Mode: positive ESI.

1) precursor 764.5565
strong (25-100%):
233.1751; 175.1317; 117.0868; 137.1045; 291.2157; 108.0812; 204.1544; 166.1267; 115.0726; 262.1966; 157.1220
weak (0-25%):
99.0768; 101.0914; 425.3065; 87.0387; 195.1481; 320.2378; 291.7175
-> Ion formula probably C42H79NNaO9+. This ion alone may not settle the call. Some main peaks are unassigned, so the spectrum may be mixed. RT = 6.2 min

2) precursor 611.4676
strong (25-100%):
423.3628 [C30H47O+]; 424.3653
weak (0-25%):
425.3716; 423.3097; 609.4685; 406.3577; 243.1746; 267.1558; 609.5154; 285.2215; 245.1876; 283.2645; 117.0861; 405.3580; 259.2079; 133.0911; 327.2683
-> Likely formula C39H62O5 ([M+H]+, ion C39H63O5+). Likely class: Prenol lipids. Estimated probability 0.89. RT = 6.2 min

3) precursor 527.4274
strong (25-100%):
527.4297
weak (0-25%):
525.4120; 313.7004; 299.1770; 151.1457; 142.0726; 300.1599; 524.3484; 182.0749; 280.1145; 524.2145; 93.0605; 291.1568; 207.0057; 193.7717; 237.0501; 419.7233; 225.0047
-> Ion formula probably C29H60NaO6+. This ion alone may not settle the call. RT = 6.3 min

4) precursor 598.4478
strong (25-100%):
173.1526 [C10H21O2+]; 115.1076; 214.1536; 185.1320 [C14H17+]; 117.0874; 81.0263; 272.1974; 243.1776
weak (0-25%):
175.1314 [C9H19O3+]; 231.1923 [C13H27O3+]; 369.2647; 289.2343 [C16H33O4+]; 233.1776; 101.0909; 347.2758 [C19H39O5+]; 301.2237; 395.3717; 503.3498
-> Ion formula probably C30H64NO10+. A better scan would help confirm this. Estimated probability 0.73. RT = 6.3 min

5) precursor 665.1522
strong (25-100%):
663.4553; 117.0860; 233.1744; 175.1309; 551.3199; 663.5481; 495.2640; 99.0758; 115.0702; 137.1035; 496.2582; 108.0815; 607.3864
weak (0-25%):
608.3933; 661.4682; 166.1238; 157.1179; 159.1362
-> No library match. No formula scored well. By mass alone: 108.0815 C7H10N+. RT = 6.3 min

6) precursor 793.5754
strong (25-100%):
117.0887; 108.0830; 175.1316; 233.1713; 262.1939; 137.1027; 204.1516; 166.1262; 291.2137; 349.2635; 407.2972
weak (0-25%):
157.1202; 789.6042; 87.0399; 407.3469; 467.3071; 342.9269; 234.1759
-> Ion formula probably C44H83NaO8P+. This ion alone may not settle the call. RT = 6.3 min

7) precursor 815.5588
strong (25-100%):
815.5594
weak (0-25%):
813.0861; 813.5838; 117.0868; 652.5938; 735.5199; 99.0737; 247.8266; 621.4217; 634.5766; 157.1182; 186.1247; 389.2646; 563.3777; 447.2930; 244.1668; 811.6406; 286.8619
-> Ion formula probably C46H81NaO8P+. This ion alone may not settle the call. RT = 6.3 min

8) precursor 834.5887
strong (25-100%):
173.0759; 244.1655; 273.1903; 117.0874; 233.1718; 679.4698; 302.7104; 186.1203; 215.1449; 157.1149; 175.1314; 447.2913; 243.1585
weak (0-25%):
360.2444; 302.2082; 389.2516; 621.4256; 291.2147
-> Ion formula probably C48H83NO8P+. What was isolated is the M+2 isotope of that ion. Estimated probability 0.57. RT = 6.4 min

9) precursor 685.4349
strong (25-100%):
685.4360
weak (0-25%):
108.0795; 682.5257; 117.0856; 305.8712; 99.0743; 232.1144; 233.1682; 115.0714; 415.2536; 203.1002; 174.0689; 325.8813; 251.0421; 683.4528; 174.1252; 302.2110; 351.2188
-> Composition C42H63NaO4P+; not identified further. This ion alone may not settle the call. RT = 6.4 min

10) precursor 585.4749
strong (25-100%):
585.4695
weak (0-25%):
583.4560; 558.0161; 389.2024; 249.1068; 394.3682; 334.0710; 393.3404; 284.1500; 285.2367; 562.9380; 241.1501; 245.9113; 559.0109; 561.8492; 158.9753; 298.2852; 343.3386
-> Ion formula probably C32H66NaO7+. This ion alone may not settle the call. RT = 6.5 min

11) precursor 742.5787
strong (25-100%):
175.1314 [C9H19O3+]; 117.0863; 262.2500 [C18H32N+]; 562.5269 [C40H68N+]; 724.5712 [C42H78NO8+ loss of H2O]; 166.1244; 544.5034 [C36H66NO2+]; 108.0849; 233.1727 [C12H25O4+]; 739.5714; 545.5175; 740.5921; 251.2576
weak (0-25%):
263.2525; 725.5805; 544.5418 [C37H70NO+]; 563.5317; 157.1155
-> Likely formula C42H79NO9 ([M+H]+, ion C42H80NO9+). Estimated probability 0.75. RT = 6.5 min

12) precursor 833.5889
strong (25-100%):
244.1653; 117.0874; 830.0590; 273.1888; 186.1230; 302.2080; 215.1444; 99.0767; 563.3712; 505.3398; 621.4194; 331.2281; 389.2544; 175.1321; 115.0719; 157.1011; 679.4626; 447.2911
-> A weak lead: PC 40:7, C48H82NO8P, [M+H]+. What was isolated is the M+1 isotope of that ion. Estimated probability 0.57. RT = 6.5 min

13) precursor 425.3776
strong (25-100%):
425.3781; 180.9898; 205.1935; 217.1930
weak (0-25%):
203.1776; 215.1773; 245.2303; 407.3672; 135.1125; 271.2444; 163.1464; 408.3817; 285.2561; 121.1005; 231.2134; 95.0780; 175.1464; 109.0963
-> Composition C30H49O+; not identified further. RT = 6.5 min

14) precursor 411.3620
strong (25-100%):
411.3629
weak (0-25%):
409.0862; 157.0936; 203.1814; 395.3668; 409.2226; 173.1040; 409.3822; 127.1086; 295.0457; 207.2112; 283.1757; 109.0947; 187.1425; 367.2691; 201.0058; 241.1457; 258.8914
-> Ion formula probably C29H47O+. A better scan would help confirm this. RT = 6.6 min

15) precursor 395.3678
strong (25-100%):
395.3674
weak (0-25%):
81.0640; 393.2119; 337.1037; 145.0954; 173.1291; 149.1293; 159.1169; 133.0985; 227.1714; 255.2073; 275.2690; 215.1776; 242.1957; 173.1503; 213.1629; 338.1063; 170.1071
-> Ion formula probably C29H47+. A better scan would help confirm this. RT = 6.7 min

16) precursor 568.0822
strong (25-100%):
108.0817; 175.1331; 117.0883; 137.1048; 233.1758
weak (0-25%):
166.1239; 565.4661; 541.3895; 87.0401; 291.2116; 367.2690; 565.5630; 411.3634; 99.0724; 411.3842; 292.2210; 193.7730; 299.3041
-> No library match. No formula scored well. By mass alone: 108.0817 C7H10N+. RT = 6.7 min

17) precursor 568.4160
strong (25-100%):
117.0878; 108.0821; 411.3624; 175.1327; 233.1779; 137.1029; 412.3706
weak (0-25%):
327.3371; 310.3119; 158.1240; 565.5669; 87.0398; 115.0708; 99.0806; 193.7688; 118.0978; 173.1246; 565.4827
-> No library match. No formula scored well. By mass alone: 118.0978 C4H12N3O+. RT = 6.7 min

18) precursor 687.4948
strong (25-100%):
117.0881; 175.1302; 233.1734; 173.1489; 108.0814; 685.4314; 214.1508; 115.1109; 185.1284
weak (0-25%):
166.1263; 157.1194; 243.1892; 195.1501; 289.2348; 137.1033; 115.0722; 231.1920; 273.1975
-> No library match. No formula scored well. By mass alone: 108.0814 C7H10N+. RT = 6.7 min

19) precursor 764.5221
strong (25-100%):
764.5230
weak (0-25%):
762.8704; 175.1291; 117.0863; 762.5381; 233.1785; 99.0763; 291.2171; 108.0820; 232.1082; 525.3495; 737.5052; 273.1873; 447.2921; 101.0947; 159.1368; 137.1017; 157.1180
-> Ion formula probably C43H75NO8P+. A better scan would help confirm this. RT = 6.8 min

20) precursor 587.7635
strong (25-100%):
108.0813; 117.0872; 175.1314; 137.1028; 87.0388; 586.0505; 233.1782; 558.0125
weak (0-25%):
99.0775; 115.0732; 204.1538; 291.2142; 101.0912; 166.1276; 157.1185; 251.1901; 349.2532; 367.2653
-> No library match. No formula scored well. By mass alone: 108.0813 C7H10N+. RT = 6.9 min

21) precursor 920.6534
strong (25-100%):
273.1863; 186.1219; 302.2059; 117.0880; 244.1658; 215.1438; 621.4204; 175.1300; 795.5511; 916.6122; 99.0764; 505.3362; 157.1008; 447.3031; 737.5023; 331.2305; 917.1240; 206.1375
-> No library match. No formula scored well. By mass alone: 157.1008 C12H13+. RT = 7.1 min

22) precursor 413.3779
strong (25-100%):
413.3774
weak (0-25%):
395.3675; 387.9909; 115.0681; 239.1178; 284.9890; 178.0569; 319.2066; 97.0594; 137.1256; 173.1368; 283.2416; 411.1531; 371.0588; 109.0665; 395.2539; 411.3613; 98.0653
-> Ion formula probably C29H49O+. RT = 7.2 min

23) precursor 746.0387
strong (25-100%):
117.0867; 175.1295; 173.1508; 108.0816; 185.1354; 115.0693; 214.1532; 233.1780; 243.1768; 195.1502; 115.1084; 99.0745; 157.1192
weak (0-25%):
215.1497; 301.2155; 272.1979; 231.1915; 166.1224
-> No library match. No formula scored well. By mass alone: 108.0816 C7H10N+. RT = 7.2 min

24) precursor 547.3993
strong (25-100%):
305.1385 [C17H21O5+]; 323.1512; 193.0107 [C9H5O5+]
weak (0-25%):
306.1426; 545.3577; 113.1291; 170.1987; 244.1008; 194.0183; 211.0233 [C9H7O6+]; 324.1562; 545.3037; 338.1164; 97.0942; 290.1115; 251.0245; 267.0121; 435.2936
-> Likely formula C33H54O6 ([M+H]+, ion C33H55O6+). Likely class: Benzene and substituted derivatives. Estimated probability 0.83. RT = 7.2 min.
Structure candidates for C33H54O6 [M+H]+, most likely first: Tris(2-ethylhexyl)trimellitate, CCCCC(CC)COC(=O)c1ccc(C(=O)OCC(CC)CCCC)c(C(=O)OCC(CC)CCCC)c1, p=22%; trioctyl benzene-1,2,4-tricarboxylate, CCCCCCCCOC(=O)c1ccc(C(=O)OCCCCCCCC)c(C(=O)OCCCCCCCC)c1, p=14%; tris(2-methylheptyl) benzene-1,2,4-tricarboxylate, CCCCCC(C)COC(=O)c1ccc(C(=O)OCC(C)CCCCC)c(C(=O)OCC(C)CCCCC)c1, p=7%; CCCCCC(C)COC(=O)c1ccc(C(=O)OCCC(C)CCCC)c(C(=O)OCCCCC(C)CC)c1, p=4%; something else, p=53%

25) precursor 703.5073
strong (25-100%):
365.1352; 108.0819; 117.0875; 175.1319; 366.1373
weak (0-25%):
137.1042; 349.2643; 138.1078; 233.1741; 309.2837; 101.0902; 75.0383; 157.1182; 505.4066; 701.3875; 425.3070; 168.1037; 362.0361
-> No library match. No formula scored well. By mass alone: 108.0819 C7H10N+. RT = 7.3 min

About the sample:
Organism or sample type: Homo sapiens
Acquired on: maXis
Clinical group: healthy
Material: skin
Dataset: DrugMetabolism
